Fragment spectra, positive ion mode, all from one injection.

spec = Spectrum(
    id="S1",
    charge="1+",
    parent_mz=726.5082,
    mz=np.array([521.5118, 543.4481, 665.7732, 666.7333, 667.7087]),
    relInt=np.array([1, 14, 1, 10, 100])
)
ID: Best ion formula, uncertain: C38H74NNaO8P+. A better scan would help confirm this. Some main peaks are unassigned, so the spectrum may be mixed. RT 16.6 min.

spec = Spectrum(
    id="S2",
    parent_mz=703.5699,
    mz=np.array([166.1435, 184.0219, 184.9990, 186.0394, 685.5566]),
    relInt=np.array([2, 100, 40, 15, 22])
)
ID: Best ion formula, uncertain: C47H75O4+. A better scan would help confirm this. Some main peaks are unassigned, so the spectrum may be mixed. RT 16.6 min.

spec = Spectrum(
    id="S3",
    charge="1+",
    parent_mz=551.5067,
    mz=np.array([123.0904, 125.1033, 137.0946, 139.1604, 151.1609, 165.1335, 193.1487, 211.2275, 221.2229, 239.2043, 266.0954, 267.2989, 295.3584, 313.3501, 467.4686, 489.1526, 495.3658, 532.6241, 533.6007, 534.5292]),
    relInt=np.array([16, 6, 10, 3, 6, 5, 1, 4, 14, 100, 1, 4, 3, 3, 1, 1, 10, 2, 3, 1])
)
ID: Ion formula C35H67O4+; adduct and structure open. A better scan would help confirm this. Some main peaks are unassigned, so the spectrum may be mixed. RT 16.6 min.

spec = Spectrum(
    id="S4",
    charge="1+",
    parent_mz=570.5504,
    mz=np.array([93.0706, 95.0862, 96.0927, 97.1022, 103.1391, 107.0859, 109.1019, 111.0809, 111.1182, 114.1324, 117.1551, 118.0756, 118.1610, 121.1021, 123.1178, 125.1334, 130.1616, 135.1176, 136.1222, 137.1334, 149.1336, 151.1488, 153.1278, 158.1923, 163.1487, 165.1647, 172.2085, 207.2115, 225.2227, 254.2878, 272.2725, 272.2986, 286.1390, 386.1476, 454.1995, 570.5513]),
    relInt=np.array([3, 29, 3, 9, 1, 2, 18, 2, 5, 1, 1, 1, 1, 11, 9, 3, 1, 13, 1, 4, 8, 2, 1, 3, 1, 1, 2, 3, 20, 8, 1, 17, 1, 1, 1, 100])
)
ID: Best ion formula, uncertain: C35H72NO4+. A better scan would help confirm this. RT 16.6 min.
Peak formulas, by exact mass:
- 570.5513 = precursor
- 225.2227 = C15H29O+
- 207.2115 = C15H27+
- 158.1923 = C10H24N+
- 153.1278 = C10H17O+
- 151.1488 = C11H19+
- 149.1336 = C11H17+
- 137.1334 = C10H17+
- 135.1176 = C10H15+
- 125.1334 = C9H17+
- 123.1178 = C9H15+
- 121.1021 = C9H13+
- 111.1182 = C8H15+
- 111.0809 = C7H11O+
- 109.1019 = C8H13+
- 107.0859 = C8H11+
- 97.1022 = C7H13+
- 95.0862 = C7H11+
- 93.0706 = C7H9+

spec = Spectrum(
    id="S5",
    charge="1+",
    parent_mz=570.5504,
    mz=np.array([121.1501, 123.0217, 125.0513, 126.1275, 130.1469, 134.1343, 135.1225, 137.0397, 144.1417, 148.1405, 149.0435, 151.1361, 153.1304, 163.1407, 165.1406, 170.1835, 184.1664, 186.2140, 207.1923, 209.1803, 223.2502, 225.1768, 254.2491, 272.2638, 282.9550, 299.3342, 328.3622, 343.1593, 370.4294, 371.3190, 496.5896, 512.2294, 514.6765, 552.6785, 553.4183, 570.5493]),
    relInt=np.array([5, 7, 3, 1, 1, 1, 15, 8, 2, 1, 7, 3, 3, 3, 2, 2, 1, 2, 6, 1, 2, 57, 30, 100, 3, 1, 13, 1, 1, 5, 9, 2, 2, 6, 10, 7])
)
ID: Best ion formula, uncertain: C35H72NO4+. A better scan would help confirm this. Some main peaks are unassigned, so the spectrum may be mixed. RT 16.6 min.

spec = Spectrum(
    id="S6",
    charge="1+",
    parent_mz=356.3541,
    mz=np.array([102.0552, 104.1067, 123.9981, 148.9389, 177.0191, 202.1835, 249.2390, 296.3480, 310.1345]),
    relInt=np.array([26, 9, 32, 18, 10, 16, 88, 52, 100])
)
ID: Likely formula C22H45NO2 ([M+H]+, ion C22H46NO2+). Some main peaks are unassigned, so the spectrum may be mixed. RT 16.7 min.

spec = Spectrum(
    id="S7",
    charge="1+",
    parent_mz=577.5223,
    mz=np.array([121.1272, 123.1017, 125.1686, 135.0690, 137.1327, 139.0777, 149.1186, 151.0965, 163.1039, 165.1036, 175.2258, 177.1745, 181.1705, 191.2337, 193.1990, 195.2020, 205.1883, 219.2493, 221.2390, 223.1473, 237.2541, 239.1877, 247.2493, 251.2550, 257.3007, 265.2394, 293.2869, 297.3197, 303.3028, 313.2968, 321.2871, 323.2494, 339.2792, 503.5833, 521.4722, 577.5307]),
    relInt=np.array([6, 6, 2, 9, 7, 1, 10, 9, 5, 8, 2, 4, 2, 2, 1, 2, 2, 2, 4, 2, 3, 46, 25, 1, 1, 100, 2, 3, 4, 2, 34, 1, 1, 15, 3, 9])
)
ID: Best ion formula, uncertain: C37H69O4+. A better scan would help confirm this. Some main peaks are unassigned, so the spectrum may be mixed. RT 16.7 min.

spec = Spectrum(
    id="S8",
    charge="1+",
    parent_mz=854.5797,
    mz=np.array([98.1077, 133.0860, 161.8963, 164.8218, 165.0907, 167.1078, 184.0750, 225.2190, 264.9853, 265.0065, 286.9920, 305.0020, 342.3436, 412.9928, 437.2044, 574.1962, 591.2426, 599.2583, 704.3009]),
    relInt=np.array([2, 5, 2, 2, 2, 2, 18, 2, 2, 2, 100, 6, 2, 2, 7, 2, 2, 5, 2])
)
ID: Best ion formula, uncertain: C43H85NO13P+. A better scan would help confirm this. RT 16.7 min.

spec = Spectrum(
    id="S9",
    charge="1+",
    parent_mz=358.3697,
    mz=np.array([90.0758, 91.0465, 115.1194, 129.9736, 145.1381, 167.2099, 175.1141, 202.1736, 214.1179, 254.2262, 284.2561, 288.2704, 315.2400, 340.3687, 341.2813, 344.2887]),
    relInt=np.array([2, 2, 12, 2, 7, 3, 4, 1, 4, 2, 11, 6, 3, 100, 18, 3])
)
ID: Best ion formula, uncertain: C22H48NO2+. RT 16.8 min.

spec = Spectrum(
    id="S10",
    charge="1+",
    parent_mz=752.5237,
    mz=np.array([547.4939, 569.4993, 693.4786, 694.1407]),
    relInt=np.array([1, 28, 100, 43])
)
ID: Ion formula C40H76NNaO8P+; adduct and structure open. A better scan would help confirm this. RT 16.8 min.

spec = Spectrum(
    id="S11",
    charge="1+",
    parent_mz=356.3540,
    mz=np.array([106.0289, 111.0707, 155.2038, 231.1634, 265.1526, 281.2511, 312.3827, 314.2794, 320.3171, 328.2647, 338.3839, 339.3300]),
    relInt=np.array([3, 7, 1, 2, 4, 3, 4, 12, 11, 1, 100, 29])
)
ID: Ion formula C22H46NO2+; adduct and structure open. Some main peaks are unassigned, so the spectrum may be mixed. RT 16.8 min.

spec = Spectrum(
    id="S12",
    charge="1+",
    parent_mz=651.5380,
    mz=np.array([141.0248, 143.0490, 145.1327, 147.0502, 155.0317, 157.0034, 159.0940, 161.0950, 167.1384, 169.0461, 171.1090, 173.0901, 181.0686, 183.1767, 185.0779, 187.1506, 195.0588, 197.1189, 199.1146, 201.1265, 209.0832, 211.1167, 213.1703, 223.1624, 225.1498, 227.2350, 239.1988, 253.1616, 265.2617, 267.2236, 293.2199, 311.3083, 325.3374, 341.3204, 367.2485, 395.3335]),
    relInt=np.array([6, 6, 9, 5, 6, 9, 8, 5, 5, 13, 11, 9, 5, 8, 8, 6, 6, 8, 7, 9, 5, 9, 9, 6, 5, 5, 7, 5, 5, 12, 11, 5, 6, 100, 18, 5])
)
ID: Best ion formula, uncertain: C43H71O4+. A better scan would help confirm this. RT 16.8 min.

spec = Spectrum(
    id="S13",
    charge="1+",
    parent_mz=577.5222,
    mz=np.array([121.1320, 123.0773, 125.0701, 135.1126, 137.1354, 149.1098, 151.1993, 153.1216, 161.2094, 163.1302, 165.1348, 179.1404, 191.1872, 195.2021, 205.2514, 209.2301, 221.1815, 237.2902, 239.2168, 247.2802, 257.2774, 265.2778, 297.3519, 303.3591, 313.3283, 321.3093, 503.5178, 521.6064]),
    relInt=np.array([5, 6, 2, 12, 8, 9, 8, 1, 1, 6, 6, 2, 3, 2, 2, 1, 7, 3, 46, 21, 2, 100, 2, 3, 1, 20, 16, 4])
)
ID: Ion formula C37H69O4+; adduct and structure open. A better scan would help confirm this. Some main peaks are unassigned, so the spectrum may be mixed. RT 16.8 min.

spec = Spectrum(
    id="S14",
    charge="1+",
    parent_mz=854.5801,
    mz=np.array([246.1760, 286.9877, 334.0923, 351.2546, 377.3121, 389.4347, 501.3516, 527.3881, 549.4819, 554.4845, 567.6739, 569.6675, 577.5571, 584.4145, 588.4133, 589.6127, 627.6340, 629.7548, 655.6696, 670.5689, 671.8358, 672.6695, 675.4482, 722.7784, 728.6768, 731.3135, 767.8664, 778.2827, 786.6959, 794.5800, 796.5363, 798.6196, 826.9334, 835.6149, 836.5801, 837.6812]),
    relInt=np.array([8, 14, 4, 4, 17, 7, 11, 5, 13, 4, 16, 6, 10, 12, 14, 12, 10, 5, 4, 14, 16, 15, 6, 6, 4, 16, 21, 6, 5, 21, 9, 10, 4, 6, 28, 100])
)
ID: Best ion formula, uncertain: C43H85NO13P+. A better scan would help confirm this. RT 16.9 min.

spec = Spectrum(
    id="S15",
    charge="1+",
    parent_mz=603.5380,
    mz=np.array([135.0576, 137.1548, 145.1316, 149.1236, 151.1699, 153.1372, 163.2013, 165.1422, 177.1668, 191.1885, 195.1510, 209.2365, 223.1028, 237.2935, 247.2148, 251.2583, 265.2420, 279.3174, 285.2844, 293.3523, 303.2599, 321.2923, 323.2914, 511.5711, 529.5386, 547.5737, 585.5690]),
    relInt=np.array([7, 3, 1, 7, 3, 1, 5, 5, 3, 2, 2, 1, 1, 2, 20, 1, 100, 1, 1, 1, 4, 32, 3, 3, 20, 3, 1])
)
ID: Best ion formula, uncertain: C39H71O4+. Some main peaks are unassigned, so the spectrum may be mixed. RT 16.9 min.

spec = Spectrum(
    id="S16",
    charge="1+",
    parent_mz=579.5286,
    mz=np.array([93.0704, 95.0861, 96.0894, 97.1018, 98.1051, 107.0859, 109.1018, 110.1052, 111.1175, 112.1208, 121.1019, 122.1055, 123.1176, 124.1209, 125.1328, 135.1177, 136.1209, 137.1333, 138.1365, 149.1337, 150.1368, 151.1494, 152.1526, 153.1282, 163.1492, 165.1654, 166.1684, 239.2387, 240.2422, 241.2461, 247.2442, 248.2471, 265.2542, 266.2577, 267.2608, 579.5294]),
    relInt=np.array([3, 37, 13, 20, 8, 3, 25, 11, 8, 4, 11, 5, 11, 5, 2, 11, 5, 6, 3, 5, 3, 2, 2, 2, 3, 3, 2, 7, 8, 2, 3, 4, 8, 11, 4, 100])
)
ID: Low-mass fragments fit 163.1492 C12H19+, 151.1494 C11H19+, 149.1337 C11H17+, 137.1333 C10H17+, 135.1177 C10H15+, 125.1328 C9H17+, 123.1176 C9H15+, 121.1019 C9H13+, 111.1175 C8H15+, 109.1018 C8H13+, 107.0859 C8H11+, 97.1018 C7H13+, 95.0861 C7H11+, 93.0704 C7H9+. No confident formula. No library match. RT 16.9 min.

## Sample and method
Species: Homo sapiens
Instrument: LTQ Orbitrap Velos
Sample metadata: time: 48 h; treatment: viral protein NSP4 plasmid; strain: HEK293T; material: cells
Dataset: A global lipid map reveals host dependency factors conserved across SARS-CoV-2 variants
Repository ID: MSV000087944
